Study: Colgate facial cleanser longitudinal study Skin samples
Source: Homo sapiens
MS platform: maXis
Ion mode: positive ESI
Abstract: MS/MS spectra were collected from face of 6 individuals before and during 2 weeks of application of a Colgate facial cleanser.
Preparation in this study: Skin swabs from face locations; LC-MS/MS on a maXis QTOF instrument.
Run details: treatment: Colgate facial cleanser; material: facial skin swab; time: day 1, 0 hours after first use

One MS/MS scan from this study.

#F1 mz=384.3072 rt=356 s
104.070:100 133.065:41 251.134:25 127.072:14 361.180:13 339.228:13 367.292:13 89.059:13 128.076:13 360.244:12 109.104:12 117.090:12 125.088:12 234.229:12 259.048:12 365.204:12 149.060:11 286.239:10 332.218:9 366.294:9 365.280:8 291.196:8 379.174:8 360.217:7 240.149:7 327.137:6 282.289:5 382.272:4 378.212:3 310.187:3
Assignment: Best ion formula, uncertain: C22H42NO4+. This scan alone may not settle the call.
Peak formulas, by exact mass: 104.070 C4H10NO2+; 117.090 C6H13O2+; 133.065 C9H9O+; 149.060 C9H9O2+; 286.239 C16H32NO3+ loss of C6H10O
